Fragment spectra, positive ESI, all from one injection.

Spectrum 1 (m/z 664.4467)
87.0444 3
89.0602 10 C4H9O2+
103.0757 100 C5H11O2+
104.0790 5
117.0911 4
133.0859 8
147.1014 39 C7H15O3+
148.1046 4
177.1120 2
191.1281 2
664.4470 60 C30H66NO14+ (precursor)
Result: Likely formula C30H62O14 ([M+NH4]+, ion C30H66NO14+). This scan alone may not settle the call. tR 3.2 min.

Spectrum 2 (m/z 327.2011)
87.0443 3
89.0602 100 C4H9O2+ from *CCOCCO
90.0634 5
107.0706 3
123.0918 4
133.0859 57
134.0891 5
149.0707 2
151.0863 6
177.1120 11 C8H17O4+ from *CCOCCOCCOCCO
327.1991 6 C14H31O8+ (precursor)
Result: Likely heptaethylene glycol, OCCOCCOCCOCCOCCOCCOCCO (C14H30O8, [M+H]+). tR 3.1 min.
Structure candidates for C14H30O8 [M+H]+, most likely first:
- 0.84 heptaethylene glycol, OCCOCCOCCOCCOCCOCCOCCO
- 0.16 other

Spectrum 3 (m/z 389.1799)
83.0496 9 C5H7O+
89.0601 5 C4H9O2+
101.0600 4 C5H9O2+
111.0443 18 C6H7O2+
127.0754 6 C7H11O2+
129.0546 7 C6H9O3+
149.0232 12 C8H5O3+
155.0701 100
156.0735 10
173.0807 34 C8H13O4+
217.1068 14 C10H17O5+
261.1328 4
345.1539 5 C16H25O8+ (loss of C2H4O)
389.1787 29 C18H29O9+ (precursor)
Result: Tentatively 1,4,7,14,17-pentaoxacyclotricosane-8,13,18,23-tetrone, O=C1CCCCC(=O)OCCOC(=O)CCCCC(=O)OCCOCCO1 (C18H28O9, [M+H]+). tR 3.2 min.
Structure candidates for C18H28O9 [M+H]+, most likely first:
- 0.65 1,4,7,14,17-pentaoxacyclotricosane-8,13,18,23-tetrone, O=C1CCCCC(=O)OCCOC(=O)CCCCC(=O)OCCOCCO1
- 0.35 other

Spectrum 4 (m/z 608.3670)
89.0601 9 C4H9O2+
95.0162 15 C2H7O2S+
103.0757 100 C5H11O2+
104.0803 5
117.0912 5 C6H13O2+
121.0318 6 C4H9O2S+
133.0860 7
135.0475 4 C5H11O2S+
145.0678 5 C7H13OS+
147.0470 37 C6H11O2S+
147.1014 35 C7H15O3+
165.0580 7 C6H13O3S+
191.0732 21 C8H15O3S+
235.0989 10 C10H19O4S+
Result: Best ion formula, uncertain: C26H58NO12S+. tR 3.1 min.

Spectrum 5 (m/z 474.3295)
89.0601 58 C4H9O2+
103.0756 100 C5H11O2+
107.0706 10 C4H11O3+
117.0911 70 C6H13O2+
123.0917 9
133.0858 25
147.1014 36 C7H15O3+
149.0708 42
161.1171 18 C8H17O3+
193.0969 14
219.0762 19
323.1136 14
429.1756 15
474.3279 18 C21H48NO10+ (precursor)
Result: Likely formula C21H44O10 ([M+NH4]+, ion C21H48NO10+). tR 3.2 min.

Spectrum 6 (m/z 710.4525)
87.0445 18 C4H7O2+
89.0602 94 C4H9O2+
90.0635 5
103.0757 100 C5H11O2+
104.0789 4
117.0912 8 C6H13O2+
131.0702 6 C6H11O3+
133.0859 61
134.0892 4
147.1014 35 C7H15O3+
175.0967 3
177.1119 18 C8H17O4+
221.1376 3
710.4534 3 C31H68NO16+ (precursor)
Result: Tentatively COCCOCCOCCOCCOCCOCCOCCOCCOCCOCCOCCOCCOCCOCCOCCO (C31H64O16, [M+NH4]+). Likely class: Organooxygen compounds. tR 3.1 min.
Structure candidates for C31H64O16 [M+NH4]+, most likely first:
- 0.62 COCCOCCOCCOCCOCCOCCOCCOCCOCCOCCOCCOCCOCCOCCOCCO
- 0.38 other

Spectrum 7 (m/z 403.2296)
361.1827 11 C15H30NaO8+ (loss of C3H6)
362.1863 2
403.2298 100 C18H36NaO8+ (precursor)
Result: Tentatively C=CCOCCOCCOCCOCCOCCOCCOCCOC (C18H36O8, [M+Na]+). Likely class: Organooxygen compounds. This ion alone may not settle the call. tR 3.2 min.

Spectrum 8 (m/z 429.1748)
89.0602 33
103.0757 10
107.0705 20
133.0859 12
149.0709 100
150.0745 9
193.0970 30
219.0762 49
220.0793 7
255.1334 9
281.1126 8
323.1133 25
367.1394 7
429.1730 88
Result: Best ion formula, uncertain: C18H30NaO10+. This ion alone may not settle the call. tR 3.2 min.

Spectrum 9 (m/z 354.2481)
85.0653 16 C5H9O+
87.0446 29 C4H7O2+
89.0602 17 C4H9O2+
101.0600 24 C5H9O2+
103.0757 100 C5H11O2+
104.0802 7
117.0926 4
129.0911 22 C7H13O2+
133.0860 11
147.1015 31 C7H15O3+
149.0710 7
173.1172 9 C9H17O3+
192.0795 7
193.0999 5
Result: Likely formula C16H32O7 ([M+NH4]+, ion C16H36NO7+). Likely class: Organooxygen compounds. This scan alone may not settle the call. tR 3.2 min.

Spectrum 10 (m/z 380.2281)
101.0600 5 C5H9O2+
103.0756 8 C5H11O2+
111.0442 17 C6H7O2+
129.0546 6 C6H9O3+
147.1014 4
155.0701 31
173.0807 100 C8H13O4+
174.0840 11
217.1067 65 C10H17O5+
218.1101 9
235.1171 5 C10H19O6+
261.1327 3
345.1537 8
365.1699 4
Result: Best ion formula, uncertain: C17H34NO8+. tR 3.1 min.

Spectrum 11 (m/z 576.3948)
87.0444 4
89.0601 14 C4H9O2+
103.0757 100 C5H11O2+
104.0790 5
117.0910 3
123.0916 2
133.0859 11
147.1014 42 C7H15O3+
148.1049 3
177.1119 3
191.1275 2
193.0969 8
576.3947 67 C26H58NO12+ (precursor)
Result: Likely formula C26H54O12 ([M+NH4]+, ion C26H58NO12+). Likely class: Organooxygen compounds. tR 3.1 min.
Structure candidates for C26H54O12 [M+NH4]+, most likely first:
- 0.47 COCCOCCOCCOCCOCCOCCOCCOCCOCCOCCOCCOC(C)C
- 0.10 CCCOCCOCCOCCOCCOCCOCCOCCOCCOCCOCCOCCOC
- 0.03 CCOCCOCCOCCOCCOCCOCCOCCOCCOCCOCCOCCOCC
- 0.40 other

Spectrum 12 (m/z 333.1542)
83.0496 15 C5H7O+
87.0445 13 C4H7O2+
88.0762 18
101.0600 12 C5H9O2+
111.0442 52 C6H7O2+
129.0546 27 C6H9O3+
155.0701 100
173.0807 69 C8H13O4+
181.0856 12 C10H13O3+
199.0961 10 C10H15O4+
217.1067 72 C10H17O5+
227.0910 17 C11H15O5+
248.1389 20
261.1330 24 C12H21O6+ (loss of C3H4O2)
Result: Likely formula C15H24O8 ([M+H]+, ion C15H25O8+). tR 3.1 min.

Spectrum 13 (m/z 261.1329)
83.0497 11 C5H7O+
89.0601 5 C4H9O2+
101.0600 4
111.0443 17 C6H7O2+
113.0598 5 C6H9O2+
114.0551 25
114.1279 7
127.0754 8 C7H11O2+
129.0546 8 C6H9O3+
155.0701 100
156.0736 11
173.0807 25 C8H13O4+ (loss of C4H8O2)
217.1068 6 C10H17O5+ (loss of C2H4O)
261.1329 25 C12H21O6+ (precursor)
Result: Tentatively 1,4,7,10-tetraoxacyclohexadecane-11,16-dione, O=C1CCCCC(=O)OCCOCCOCCO1 (C12H20O6, [M+H]+). tR 3.1 min.
Structure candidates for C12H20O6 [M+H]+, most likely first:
- 0.54 1,4,7,10-tetraoxacyclohexadecane-11,16-dione, O=C1CCCCC(=O)OCCOCCOCCO1
- 0.46 other

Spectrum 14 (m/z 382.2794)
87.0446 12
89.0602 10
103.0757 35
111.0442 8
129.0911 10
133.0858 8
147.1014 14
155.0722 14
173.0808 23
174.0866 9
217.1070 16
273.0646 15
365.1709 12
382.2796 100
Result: Ranked ion formulas (unconfirmed): C18H40NO7+ (56% of fragment height). Low-mass fragments fit 89.0602 C4H9O2+, 87.0446 C4H7O2+. Possible markers: 89.0602 (polyethylene glycol unit). tR 3.1 min.

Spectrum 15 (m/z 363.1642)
83.0496 5 C5H7O+
89.0601 2
101.0600 8 C5H9O2+
111.0442 26 C6H7O2+
129.0546 9 C6H9O3+
155.0700 45
156.0734 4
173.0806 100 C8H13O4+
174.0839 10
199.0961 3
217.1067 52 C10H17O5+
218.1100 7
259.1072 2
345.1537 2
Result: Tentatively O=C(O)CCCCC(=O)OCCOCCOC(=O)CCCCC(=O)O (C16H26O9, [M+H]+). tR 3.1 min.
Structure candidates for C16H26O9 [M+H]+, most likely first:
- 0.57 O=C(O)CCCCC(=O)OCCOCCOC(=O)CCCCC(=O)O
- 0.43 other

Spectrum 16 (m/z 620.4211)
87.0446 3
89.0601 11 C4H9O2+
103.0757 100 C5H11O2+
104.0790 6
117.0914 4
133.0859 8
147.1015 42 C7H15O3+
148.1045 4
177.1117 2
193.0969 3
620.4207 68 C28H62NO13+ (precursor)
Result: Likely formula C28H58O13 ([M+NH4]+, ion C28H62NO13+). Likely class: Organooxygen compounds. tR 3.2 min.
Structure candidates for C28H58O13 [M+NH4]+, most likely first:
- 0.30 COCCOCCOCCOCCOCCOCCOCCOCCOCCOCCOCCOCCOC(C)C
- 0.13 CCCOCCOCCOCCOCCOCCOCCOCCOCCOCCOCCOCCOCCOC
- 0.05 CCOCCOCCOCCOCCOCCOCCOCCOCCOCCOCCOCCOCCOCC
- 0.52 other

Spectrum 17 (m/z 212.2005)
83.0860 15 C6H11+
85.0653 20 C5H9O+
88.0761 3 C4H10NO+
99.0809 2
100.1124 28 C6H14N+
101.1156 2
112.1123 54 C7H14N+
113.0599 22
113.1156 5
114.0631 2
130.1226 56 C7H16NO+ (loss of C6H10)
131.1261 5
149.0708 2
212.2006 100 C13H26NO+ (precursor)
Result: Likely formula C13H25NO ([M+H]+, ion C13H26NO+). tR 3.0 min.

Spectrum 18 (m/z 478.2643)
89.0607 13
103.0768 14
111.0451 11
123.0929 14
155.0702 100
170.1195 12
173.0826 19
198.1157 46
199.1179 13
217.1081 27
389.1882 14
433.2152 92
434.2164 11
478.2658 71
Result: Best ion formula, uncertain: C22H40NO10+. This ion alone may not settle the call. tR 3.2 min.

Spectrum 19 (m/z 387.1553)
89.0601 2 C4H9O2+
111.0443 1 C6H7O2+
123.0918 1 C7H11N2+
133.0859 1
155.0700 5
173.0807 2 C8H13O4+
217.1069 1 C10H17O5+
219.0762 1 C11H11N2O3+
237.0905 1 C16H13O2+
331.1726 1
343.1625 1
387.1560 100 C20H23N2O6+ (precursor)
Result: Best ion formula, uncertain: C20H23N2O6+. tR 3.1 min.

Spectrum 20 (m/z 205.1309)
100.0769 4 C5H10NO+
112.0292 3
113.9652 8
123.0919 15 C7H11N2+ (loss of C3H7NaO)
145.0539 3
145.0669 8
147.0820 3
149.0709 31
163.1243 3 C10H15N2+ (loss of H3NaO)
173.0665 9
178.1200 69 C9H17NNaO+ (loss of HCN)
179.1258 7
195.0610 3
205.1310 100 C10H18N2NaO+ (precursor)
Result: The ion is C10H18N2NaO+. This scan alone may not settle the call. tR 3.1 min.

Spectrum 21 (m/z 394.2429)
87.0454 20
88.0763 37 C4H10NO+
89.0612 21
99.0453 22 C5H7O2+
103.0768 25
111.0453 20 C6H7O2+
123.0917 43
149.0728 21
155.0702 100
173.0807 59 C8H13O4+
217.1070 75 C10H17O5+
261.1333 68 C12H21O6+
349.1899 19
394.2432 44 C18H36NO8+ (precursor)
Result: Best ion formula, uncertain: C18H36NO8+. tR 3.1 min.

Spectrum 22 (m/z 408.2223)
89.0601 35 C4H9O2+
103.0756 27 C5H11O2+
111.0442 9 C6H7O2+
133.0859 24
149.0708 9
155.0701 64
173.0807 18 C8H13O4+
193.0967 9
217.1067 16 C10H17O5+
241.0965 9
259.1070 20 C11H17NO6+•
321.1440 11
347.1595 9
365.1701 100
Result: Best ion formula, uncertain: C18H34NO9+. This spectrum alone may not be enough to confirm it. tR 3.2 min.

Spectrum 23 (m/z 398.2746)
85.0653 20 C5H9O+
87.0445 38 C4H7O2+
89.0601 23 C4H9O2+
103.0756 100 C5H11O2+
104.0789 6
117.0911 6 C6H13O2+
129.0910 27 C7H13O2+
133.0858 15
147.1014 35 C7H15O3+
148.1047 3
173.1170 12 C9H17O3+
177.1119 3
381.2475 3
398.2742 14 C18H40NO8+ (precursor)
Result: Tentatively C=CCOCCOCCOCCOCCOCCOCCOCCOC (C18H36O8, [M+NH4]+). Likely class: Organooxygen compounds. tR 3.2 min.
Structure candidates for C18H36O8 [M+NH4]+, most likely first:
- 0.69 C=CCOCCOCCOCCOCCOCCOCCOCCOC
- 0.31 other

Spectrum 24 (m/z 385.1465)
87.0454 1
89.0601 4 C4H9O2+
103.0756 4 C5H11O2+
133.0876 3
147.1015 1 C7H15O3+
152.0708 1
177.1120 1 C8H17O4+
257.1002 3 C10H18NaO6+
259.0752 2
385.1463 100 C16H26NaO9+ (precursor)
Result: Tentatively O=C(O)CCCCC(=O)OCCOCCOC(=O)CCCCC(=O)O (C16H26O9, [M+Na]+). Likely class: Carboxylic acids and derivatives. This ion alone may not settle the call. tR 3.2 min.

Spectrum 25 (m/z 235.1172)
83.0496 12 C5H7O+
89.0601 9 C4H9O2+
101.0600 36 C5H9O2+
111.0442 50 C6H7O2+
129.0546 31 C6H9O3+
147.0650 9 C6H11O4+ (loss of C4H8O2)
155.0701 58
156.0735 7
173.0807 100 C8H13O4+ (loss of C2H6O2)
174.0840 12
199.0963 7 C10H15O4+ (loss of 2 H2O)
217.1067 52 C10H17O5+ (loss of H2O)
218.1099 7
219.0761 13
Result: [M+H]+ of C10H18O6; a weak lead is 6-[2-(2-hydroxyethoxy)ethoxy]-6-oxohexanoic acid, O=C(O)CCCCC(=O)OCCOCCO or something close to it. Likely class: Hydroxy acids and derivatives. tR 3.2 min.
Structure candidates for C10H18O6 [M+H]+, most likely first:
- 0.33 6-[2-(2-hydroxyethoxy)ethoxy]-6-oxohexanoic acid, O=C(O)CCCCC(=O)OCCOCCO
- 0.18 bis(2-hydroxyethyl) hexanedioate, O=C(CCCCC(=O)OCCO)OCCO
- 0.49 other

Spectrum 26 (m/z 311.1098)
80.0558 1
87.0446 2 C4H7O2+
87.0817 1 C5H11O+
89.0602 12 C4H9O2+
90.0644 1
102.0690 1
103.0756 15 C5H11O2+
104.0804 1
131.1069 1 C7H15O2+
133.0876 5
147.1014 3 C7H15O3+
177.1141 1
183.0654 1 C9H11O4+
311.1096 100 C13H20NaO7+ (precursor)
Result: Likely formula C13H20O7 ([M+Na]+, ion C13H20NaO7+). This ion alone may not settle the call. tR 3.2 min.

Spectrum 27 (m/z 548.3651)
87.0445 9 C4H7O2+
89.0602 70 C4H9O2+
90.0643 4
103.0756 100 C5H11O2+
104.0804 5
123.0923 3
133.0859 53
134.0906 2
147.1014 42 C7H15O3+
177.1120 15 C8H17O4+
195.1254 4
221.1402 4
283.1795 4
341.2195 2
Result: Tentatively COCCOCCOCCOCCOCCOCCOCCOCCOCCOCCOCCOC (C24H50O12, [M+NH4]+). Likely class: Organooxygen compounds. tR 3.2 min.
Structure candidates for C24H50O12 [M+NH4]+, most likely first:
- 0.55 COCCOCCOCCOCCOCCOCCOCCOCCOCCOCCOCCOC
- 0.45 other

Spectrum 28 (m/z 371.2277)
87.0445 5 C4H7O2+
89.0601 100 C4H9O2+ from *CCOCCO
90.0634 5
101.0600 36 C5H9O2+
102.0632 4
103.0757 6 C5H11O2+
107.0705 3
123.0916 3
125.1074 2
133.0858 55
134.0892 5
151.0863 7
177.1119 13 C8H17O4+ from *CCOCCOCCOCCO
371.2256 3 C16H35O9+ (precursor)
Result: Likely Octaethylene glycol, OCCOCCOCCOCCOCCOCCOCCOCCO (C16H34O9, [M+H]+). Likely class: Organooxygen compounds. tR 3.1 min.
Structure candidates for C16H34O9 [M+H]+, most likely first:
- 0.89 Octaethylene glycol, OCCOCCOCCOCCOCCOCCOCCOCCO
- 0.11 other

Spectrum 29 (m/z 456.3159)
86.0969 8
87.0445 21 C4H7O2+
89.0602 100 C4H9O2+
90.0634 4
103.0756 11 C5H11O2+
117.0911 10 C6H13O2+
131.0702 8 C6H11O3+
133.0859 64
134.0894 3
175.0966 5 C8H15O4+
177.1120 22 C8H17O4+
219.0757 3
371.2263 3
456.3167 11 C21H46NO9+ (precursor)
Result: Best ion formula, uncertain: C21H46NO9+. tR 3.2 min.

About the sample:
Species: Homo sapiens
Acquired on: Q Exactive
Study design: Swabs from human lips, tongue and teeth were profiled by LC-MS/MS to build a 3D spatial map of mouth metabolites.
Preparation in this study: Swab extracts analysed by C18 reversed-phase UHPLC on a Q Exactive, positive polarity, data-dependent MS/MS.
Method: C18 RP-UHPLC, Q Exactive, positive mode
Material: mouth swab
Project: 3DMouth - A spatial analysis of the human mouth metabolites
